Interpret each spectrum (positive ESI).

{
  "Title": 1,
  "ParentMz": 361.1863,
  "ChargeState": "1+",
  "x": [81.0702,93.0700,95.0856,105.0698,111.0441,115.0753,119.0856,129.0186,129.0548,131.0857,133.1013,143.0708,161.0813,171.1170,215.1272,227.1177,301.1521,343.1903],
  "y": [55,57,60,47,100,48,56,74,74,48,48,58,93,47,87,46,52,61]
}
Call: C17H29O8+; most likely C17H28O8 as [M+H]+. No structure assigned. Estimated probability 0.79. Retention time: 8.0 min.
Annotated peaks: 81.0702 = C6H9+; 93.0700 = C7H9+; 95.0856 = C7H11+; 105.0698 = C8H9+; 111.0441 = C6H7O2+; 115.0753 = C6H11O2+; 119.0856 = C9H11+; 129.0186 = C5H5O4+; 129.0548 = C6H9O3+; 131.0857 = C10H11+; 133.1013 = C10H13+; 143.0708 = C7H11O3+; 161.0813 = C7H13O4+; 171.1170 = C13H15+; 215.1272 = C11H19O4+

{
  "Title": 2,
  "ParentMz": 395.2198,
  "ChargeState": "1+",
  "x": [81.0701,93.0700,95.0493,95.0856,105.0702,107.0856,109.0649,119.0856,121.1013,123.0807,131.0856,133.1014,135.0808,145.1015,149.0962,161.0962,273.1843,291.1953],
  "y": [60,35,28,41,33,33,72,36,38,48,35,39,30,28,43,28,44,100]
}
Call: Ion formula probably C19H36ClO6+. This ion alone may not settle the call. Estimated probability 0.52. Retention time: 8.0 min.
Annotated peaks: 81.0701 = C6H9+; 93.0700 = C7H9+; 95.0493 = C6H7O+; 95.0856 = C7H11+; 105.0702 = C8H9+; 107.0856 = C8H11+; 109.0649 = C7H9O+; 119.0856 = C9H11+; 121.1013 = C9H13+; 123.0807 = C8H11O+; 131.0856 = C10H11+; 133.1014 = C10H13+; 135.0808 = C9H11O+; 145.1015 = C11H13+; 149.0962 = C10H13O+; 161.0962 = C11H13O+; 273.1843 = C18H25O2+; 291.1953 = C18H27O3+

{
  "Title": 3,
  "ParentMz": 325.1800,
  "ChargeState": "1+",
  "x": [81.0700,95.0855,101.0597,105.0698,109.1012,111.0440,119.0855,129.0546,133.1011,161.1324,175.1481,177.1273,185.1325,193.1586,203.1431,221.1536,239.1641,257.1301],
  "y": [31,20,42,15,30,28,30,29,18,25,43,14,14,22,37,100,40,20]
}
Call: Ion formula probably C21H25O3+. A better scan would help confirm this. Estimated probability 0.87. Retention time: 8.0 min.
Annotated peaks: 81.0700 = C6H9+; 95.0855 = C7H11+; 101.0597 = C5H9O2+; 105.0698 = C8H9+; 109.1012 = C8H13+; 111.0440 = C6H7O2+; 119.0855 = C9H11+; 129.0546 = C6H9O3+; 133.1011 = C10H13+; 161.1324 = C12H17+; 175.1481 = C13H19+; 177.1273 = C12H17O+; 185.1325 = C14H17+; 193.1586 = C13H21O+; 203.1431 = C14H19O+; 221.1536 = C14H21O2+

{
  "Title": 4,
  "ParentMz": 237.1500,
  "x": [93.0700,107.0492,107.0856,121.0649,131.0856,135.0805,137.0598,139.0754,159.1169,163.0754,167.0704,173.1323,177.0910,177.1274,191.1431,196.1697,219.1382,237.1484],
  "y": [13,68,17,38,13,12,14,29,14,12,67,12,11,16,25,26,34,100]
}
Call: By mass alone: 173.1323 C13H17+, 159.1169 C12H15+, 135.0805 C9H11O+, 131.0856 C10H11+, 121.0649 C8H9O+, 107.0856 C8H11+, 107.0492 C7H7O+, 93.0700 C7H9+. Retention time: 8.0 min.

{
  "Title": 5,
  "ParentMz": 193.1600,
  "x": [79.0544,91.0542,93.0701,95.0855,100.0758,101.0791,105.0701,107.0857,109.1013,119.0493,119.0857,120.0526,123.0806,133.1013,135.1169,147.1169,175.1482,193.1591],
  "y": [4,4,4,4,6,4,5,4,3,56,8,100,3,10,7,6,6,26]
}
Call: By mass alone: 147.1169 C11H15+, 135.1169 C10H15+, 133.1013 C10H13+, 119.0857 C9H11+, 105.0701 C8H9+. Retention time: 8.0 min.

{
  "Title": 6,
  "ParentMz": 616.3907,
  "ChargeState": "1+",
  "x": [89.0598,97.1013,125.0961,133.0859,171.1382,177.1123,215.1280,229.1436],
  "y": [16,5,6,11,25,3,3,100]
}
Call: Candidate ion formulas, none certain: C28H58NO13+, score 0.54. If right, neutral C28H54O13, [M+NH4]+. Under C28H58NO13+: main product ions: 229.1436 C12H21O4+, 171.1382 C10H19O2+, 133.0859 C6H13O3+, 125.0961 C8H13O+, 97.1013 C7H13+, 89.0598 C4H9O2+. Retention time: 8.1 min.

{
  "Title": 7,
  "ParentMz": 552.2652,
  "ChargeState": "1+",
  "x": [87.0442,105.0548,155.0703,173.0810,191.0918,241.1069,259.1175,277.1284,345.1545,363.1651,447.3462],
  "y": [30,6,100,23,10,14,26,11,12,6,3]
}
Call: Likely CC(O)CC(=O)OC(C)CC(=O)OC(C)CC(=O)OC(C)CC(=O)OC(C)CC(=O)OC(C)CC(=O)O (C24H38O13, [M+NH4]+). Class: Carboxylic acids and derivatives. Estimated probability 0.76. Retention time: 8.1 min.
Ranked candidates for C24H38O13 [M+NH4]+: CC(O)CC(=O)OC(C)CC(=O)OC(C)CC(=O)OC(C)CC(=O)OC(C)CC(=O)OC(C)CC(=O)O: 76%; not listed: 24%
Annotated peaks: 87.0442 = C4H7O2+; 105.0548 = C4H9O3+; 155.0703 = C8H11O3+; 173.0810 = C8H13O4+; 191.0918 = C8H15O5+; 241.1069 = C12H17O5+; 259.1175 = C12H19O6+; 277.1284 = C12H21O7+; 345.1545 = C16H25O8+; 363.1651 = C16H27O9+

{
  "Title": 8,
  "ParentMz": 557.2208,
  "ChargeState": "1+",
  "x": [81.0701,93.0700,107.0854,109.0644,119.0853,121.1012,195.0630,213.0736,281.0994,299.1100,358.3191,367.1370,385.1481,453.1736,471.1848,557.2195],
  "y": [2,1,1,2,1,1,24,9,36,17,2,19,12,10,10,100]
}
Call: Likely CC(O)CC(=O)OC(C)CC(=O)OC(C)CC(=O)OC(C)CC(=O)OC(C)CC(=O)OC(C)CC(=O)O (C24H38O13, [M+Na]+). Class: Carboxylic acids and derivatives. Estimated probability 0.79. Retention time: 8.1 min.
Ranked candidates for C24H38O13 [M+Na]+: CC(O)CC(=O)OC(C)CC(=O)OC(C)CC(=O)OC(C)CC(=O)OC(C)CC(=O)OC(C)CC(=O)O: 79%; not listed: 21%
Annotated peaks: 81.0701 = C6H9+; 109.0644 = C7H9O+; 195.0630 = C8H12NaO4+; 213.0736 = C8H14NaO5+; 281.0994 = C12H18NaO6+; 299.1100 = C12H20NaO7+; 367.1370 = C16H24NaO8+; 385.1481 = C16H26NaO9+; 453.1736 = C20H30NaO10+; 557.2195 = precursor

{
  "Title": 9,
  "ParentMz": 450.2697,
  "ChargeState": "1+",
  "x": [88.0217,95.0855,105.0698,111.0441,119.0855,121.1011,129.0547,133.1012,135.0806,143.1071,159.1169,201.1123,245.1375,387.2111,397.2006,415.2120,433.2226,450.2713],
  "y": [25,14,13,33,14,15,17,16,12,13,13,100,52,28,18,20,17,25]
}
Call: Ion formula probably C21H40NO9+. Estimated probability 0.68. Retention time: 8.1 min.
Annotated peaks: 95.0855 = C7H11+; 105.0698 = C8H9+; 111.0441 = C6H7O2+; 119.0855 = C9H11+; 121.1011 = C9H13+; 129.0547 = C6H9O3+; 133.1012 = C10H13+; 135.0806 = C9H11O+; 143.1071 = C8H15O2+; 159.1169 = C12H15+; 201.1123 = C10H17O4+; 450.2713 = precursor

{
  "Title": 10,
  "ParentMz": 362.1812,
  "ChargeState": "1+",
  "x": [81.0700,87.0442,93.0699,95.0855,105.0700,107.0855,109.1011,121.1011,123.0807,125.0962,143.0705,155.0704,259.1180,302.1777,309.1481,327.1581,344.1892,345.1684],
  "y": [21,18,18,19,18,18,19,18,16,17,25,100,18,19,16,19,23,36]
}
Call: C16H28NO8+; most likely C16H24O8 as [M+NH4]+. No structure assigned. A better scan would help confirm this. Estimated probability 0.90. Retention time: 8.2 min.
Ranked candidates for C16H24O8 [M+NH4]+: CC1CC(=O)OC(C)CC(=O)OC(C)CC(=O)OC(C)CC(=O)O1: 13%; not listed: 87%
Annotated peaks: 81.0700 = C6H9+; 87.0442 = C4H7O2+; 93.0699 = C7H9+; 95.0855 = C7H11+; 105.0700 = C8H9+; 107.0855 = C8H11+; 109.1011 = C8H13+; 121.1011 = C9H13+; 123.0807 = C8H11O+; 125.0962 = C8H13O+; 143.0705 = C7H11O3+; 155.0704 = C8H11O3+; 259.1180 = C12H19O6+

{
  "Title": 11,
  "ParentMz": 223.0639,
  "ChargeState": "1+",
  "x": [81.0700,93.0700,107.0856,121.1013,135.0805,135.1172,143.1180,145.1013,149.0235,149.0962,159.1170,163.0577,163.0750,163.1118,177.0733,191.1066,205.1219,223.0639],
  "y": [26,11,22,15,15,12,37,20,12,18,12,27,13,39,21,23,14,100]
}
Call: By mass alone: 135.0805 C9H11O+, 107.0856 C8H11+, 93.0700 C7H9+, 81.0700 C6H9+. Retention time: 8.2 min.

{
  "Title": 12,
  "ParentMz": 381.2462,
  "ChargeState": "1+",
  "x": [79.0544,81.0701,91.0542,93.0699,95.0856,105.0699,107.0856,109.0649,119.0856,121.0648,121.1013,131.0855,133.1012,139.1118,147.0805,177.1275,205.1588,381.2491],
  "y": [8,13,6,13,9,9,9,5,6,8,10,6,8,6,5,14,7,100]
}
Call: Candidate ion formulas, none certain: C22H37O3S+, score 0.53. Under C22H37O3S+: assigned ions: 205.1588 C14H21O+, 177.1275 C12H17O+, 147.0805 C10H11O+, 139.1118 C9H15O+, 133.1012 C10H13+, 131.0855 C10H11+, 121.1013 C9H13+, 121.0648 C8H9O+, 119.0856 C9H11+, 109.0649 C7H9O+, 107.0856 C8H11+, 105.0699 C8H9+, 95.0856 C7H11+, 93.0699 C7H9+, 91.0542 C7H7+, 81.0701 C6H9+, 79.0544 C6H7+. Retention time: 8.2 min.

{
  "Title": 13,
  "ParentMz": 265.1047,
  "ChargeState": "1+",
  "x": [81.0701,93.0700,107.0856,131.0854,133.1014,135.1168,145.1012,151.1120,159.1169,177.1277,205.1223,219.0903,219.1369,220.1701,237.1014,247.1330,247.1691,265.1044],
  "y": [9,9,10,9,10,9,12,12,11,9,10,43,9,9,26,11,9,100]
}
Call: Ion formula probably C12H18NaO5+. Estimated probability 0.64. Retention time: 8.3 min.
Annotated peaks: 81.0701 = C6H9+; 93.0700 = C7H9+; 107.0856 = C8H11+; 131.0854 = C10H11+; 133.1014 = C10H13+; 135.1168 = C10H15+; 145.1012 = C11H13+; 151.1120 = C10H15O+; 265.1044 = precursor

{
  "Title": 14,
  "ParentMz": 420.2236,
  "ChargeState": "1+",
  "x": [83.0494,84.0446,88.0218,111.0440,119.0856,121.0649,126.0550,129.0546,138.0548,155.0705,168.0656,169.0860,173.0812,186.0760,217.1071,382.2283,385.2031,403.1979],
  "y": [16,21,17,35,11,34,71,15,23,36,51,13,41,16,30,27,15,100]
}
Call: Ion formula probably C19H34NO9+. A better scan would help confirm this. Estimated probability 0.90. Retention time: 8.3 min.
Annotated peaks: 83.0494 = C5H7O+; 111.0440 = C6H7O2+; 119.0856 = C9H11+; 121.0649 = C8H9O+; 129.0546 = C6H9O3+; 155.0705 = C8H11O3+; 168.0656 = C8H10NO3+; 169.0860 = C9H13O3+; 173.0812 = C8H13O4+; 186.0760 = C8H12NO4+; 217.1071 = C10H17O5+; 403.1979 = C19H31O9+

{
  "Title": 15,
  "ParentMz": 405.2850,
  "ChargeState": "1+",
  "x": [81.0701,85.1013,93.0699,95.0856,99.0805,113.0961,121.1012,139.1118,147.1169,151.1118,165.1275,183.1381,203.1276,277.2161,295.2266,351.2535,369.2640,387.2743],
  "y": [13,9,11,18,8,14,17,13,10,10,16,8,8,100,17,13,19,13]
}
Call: Tentatively the lipid MG 18:1;O3 (C21H40O7, [M+H]+). Estimated probability 0.54. Retention time: 8.3 min.
Annotated peaks: 81.0701 = C6H9+; 85.1013 = C6H13+; 93.0699 = C7H9+; 95.0856 = C7H11+; 99.0805 = C6H11O+; 113.0961 = C7H13O+; 121.1012 = C9H13+; 139.1118 = C9H15O+; 147.1169 = C11H15+; 151.1118 = C10H15O+; 165.1275 = C11H17O+; 183.1381 = C11H19O2+; 203.1276 = C10H19O4+; 277.2161 = C18H29O2+; 295.2266 = C18H31O3+; 351.2535 = C21H35O4+; 369.2640 = C21H37O5+; 387.2743 = C21H39O6+

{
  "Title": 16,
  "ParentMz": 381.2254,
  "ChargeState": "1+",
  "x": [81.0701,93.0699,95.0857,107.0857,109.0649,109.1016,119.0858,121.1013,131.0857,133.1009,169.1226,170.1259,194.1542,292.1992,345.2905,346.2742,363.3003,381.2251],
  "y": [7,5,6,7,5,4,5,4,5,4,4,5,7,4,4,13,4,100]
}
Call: By mass alone: 169.1226 C10H17O2+, 133.1009 C10H13+, 131.0857 C10H11+, 121.1013 C9H13+, 119.0858 C9H11+, 109.1016 C8H13+, 109.0649 C7H9O+, 107.0857 C8H11+, 95.0857 C7H11+, 93.0699 C7H9+, 81.0701 C6H9+. Retention time: 8.3 min.

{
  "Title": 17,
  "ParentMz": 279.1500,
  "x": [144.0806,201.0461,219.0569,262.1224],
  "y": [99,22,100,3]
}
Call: The ion is C18H19N2O+. Retention time: 8.4 min.

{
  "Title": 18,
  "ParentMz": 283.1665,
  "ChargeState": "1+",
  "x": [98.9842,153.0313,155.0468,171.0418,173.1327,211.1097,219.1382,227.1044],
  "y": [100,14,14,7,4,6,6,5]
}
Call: Candidate ion formulas, none certain: C12H28O5P+, score 0.12. Retention time: 8.4 min.

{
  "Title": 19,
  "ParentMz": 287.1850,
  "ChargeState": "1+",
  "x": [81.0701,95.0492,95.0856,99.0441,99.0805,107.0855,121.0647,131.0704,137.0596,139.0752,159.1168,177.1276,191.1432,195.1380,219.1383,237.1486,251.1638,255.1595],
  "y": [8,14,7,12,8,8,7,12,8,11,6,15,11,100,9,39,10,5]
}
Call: Ion formula probably C15H27O5+. Estimated probability 0.75. Retention time: 8.4 min.
Annotated peaks: 81.0701 = C6H9+; 95.0492 = C6H7O+; 95.0856 = C7H11+; 99.0441 = C5H7O2+; 99.0805 = C6H11O+; 107.0855 = C8H11+; 121.0647 = C8H9O+; 131.0704 = C6H11O3+; 137.0596 = C8H9O2+; 139.0752 = C8H11O2+; 159.1168 = C12H15+; 177.1276 = C12H17O+; 191.1432 = C13H19O+; 195.1380 = C12H19O2+; 219.1383 = C14H19O2+; 237.1486 = C14H21O3+; 251.1638 = C15H23O3+; 255.1595 = C14H23O4+

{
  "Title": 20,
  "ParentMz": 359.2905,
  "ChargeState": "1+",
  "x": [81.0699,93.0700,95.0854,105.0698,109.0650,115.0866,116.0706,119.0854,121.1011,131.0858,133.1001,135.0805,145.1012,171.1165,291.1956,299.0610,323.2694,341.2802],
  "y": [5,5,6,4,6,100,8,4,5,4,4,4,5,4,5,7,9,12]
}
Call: [M+H]+ of C19H38N2O4; probably 3-hydroxytetradecanoyl ornithine, CCCCCCCCCCCC(O)CC(=O)NC(CCCN)C(=O)O or a near isomer. Estimated probability 0.81. Retention time: 8.4 min.
Ranked candidates for C19H38N2O4 [M+H]+: 3-hydroxytetradecanoyl ornithine, CCCCCCCCCCCC(O)CC(=O)NC(CCCN)C(=O)O: 28%; not listed: 72%
Annotated peaks: 81.0699 = C6H9+; 93.0700 = C7H9+; 95.0854 = C7H11+; 105.0698 = C8H9+; 109.0650 = C7H9O+; 115.0866 = C5H11N2O+; 116.0706 = C5H10NO2+; 121.1011 = C9H13+; 131.0858 = C10H11+; 145.1012 = C11H13+; 323.2694 = C19H35N2O2+; 341.2802 = C19H37N2O3+

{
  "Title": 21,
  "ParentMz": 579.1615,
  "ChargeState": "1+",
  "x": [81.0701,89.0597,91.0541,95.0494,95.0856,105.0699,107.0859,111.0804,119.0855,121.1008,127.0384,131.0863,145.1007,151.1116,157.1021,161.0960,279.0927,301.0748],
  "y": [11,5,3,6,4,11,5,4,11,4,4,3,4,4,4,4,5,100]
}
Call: Ion formula probably C36H30NaO2P2+. This ion alone may not settle the call. Retention time: 8.4 min.

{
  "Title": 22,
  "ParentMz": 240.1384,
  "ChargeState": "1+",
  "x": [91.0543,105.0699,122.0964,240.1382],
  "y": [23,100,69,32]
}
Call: Likely 2-phenyl-N-(2-phenylethyl)acetamide, O=C(Cc1ccccc1)NCCc1ccccc1 (C16H17NO, [M+H]+). Class: Benzene and substituted derivatives. Estimated probability 0.72. Retention time: 8.4 min.
Ranked candidates for C16H17NO [M+H]+: 2-phenyl-N-(2-phenylethyl)acetamide, O=C(Cc1ccccc1)NCCc1ccccc1: 72%; not listed: 28%
Annotated peaks: 91.0543 = C7H7+ benzyl/tropylium; 105.0699 = C8H9+ (*CCc1ccccc1); 122.0964 = C8H12N+ (*NCCc1ccccc1); 240.1382 = precursor

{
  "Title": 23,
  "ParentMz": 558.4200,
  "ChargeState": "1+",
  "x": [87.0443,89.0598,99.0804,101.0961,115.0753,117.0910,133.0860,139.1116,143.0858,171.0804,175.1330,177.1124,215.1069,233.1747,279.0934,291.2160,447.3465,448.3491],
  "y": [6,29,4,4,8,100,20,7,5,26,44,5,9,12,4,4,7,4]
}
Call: Tentatively PPG (9), CC(O)COC(C)COC(C)COC(C)COC(C)COC(C)COC(C)COC(C)COC(C)CO or a related isomer (C27H56O10, [M+NH4]+). Estimated probability 0.59. Retention time: 8.4 min.
Ranked candidates for C27H56O10 [M+NH4]+: PPG (9), CC(O)COC(C)COC(C)COC(C)COC(C)COC(C)COC(C)COC(C)COC(C)CO: 35%; not listed: 65%
Annotated peaks: 87.0443 = C4H7O2+; 89.0598 = C4H9O2+; 99.0804 = C6H11O+; 115.0753 = C6H11O2+; 117.0910 = C6H13O2+; 133.0860 = C6H13O3+; 139.1116 = C9H15O+; 143.0858 = C11H11+; 171.0804 = C12H11O+; 175.1330 = C9H19O3+; 177.1124 = C8H17O4+; 215.1069 = C14H15O2+; 233.1747 = C12H25O4+

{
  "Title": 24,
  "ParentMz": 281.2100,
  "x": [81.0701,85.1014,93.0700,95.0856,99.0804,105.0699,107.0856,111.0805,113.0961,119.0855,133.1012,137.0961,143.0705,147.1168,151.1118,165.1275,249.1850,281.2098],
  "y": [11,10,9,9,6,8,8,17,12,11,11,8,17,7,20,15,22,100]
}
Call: C17H29O3+; most likely C17H28O3 as [M+H]+. No structure assigned. Estimated probability 0.86. Retention time: 8.4 min.
Annotated peaks: 81.0701 = C6H9+; 85.1014 = C6H13+; 93.0700 = C7H9+; 95.0856 = C7H11+; 99.0804 = C6H11O+; 105.0699 = C8H9+; 107.0856 = C8H11+; 111.0805 = C7H11O+; 113.0961 = C7H13O+; 119.0855 = C9H11+; 133.1012 = C10H13+; 137.0961 = C9H13O+; 143.0705 = C7H11O3+; 147.1168 = C11H15+; 151.1118 = C10H15O+; 165.1275 = C11H17O+; 249.1850 = C16H25O2+; 281.2098 = precursor

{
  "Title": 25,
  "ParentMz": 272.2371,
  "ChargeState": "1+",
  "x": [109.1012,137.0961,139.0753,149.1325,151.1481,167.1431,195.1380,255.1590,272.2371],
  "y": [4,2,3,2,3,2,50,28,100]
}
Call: By mass alone: 151.1481 C11H19+, 109.1012 C8H13+. Retention time: 8.4 min.

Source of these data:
Source given for the study: environmental samples
Mass spectrometer: Q Exactive
Setting: coral reef, Moorea
Material: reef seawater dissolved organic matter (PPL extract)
Extract: solid-phase extraction (PPL)
Data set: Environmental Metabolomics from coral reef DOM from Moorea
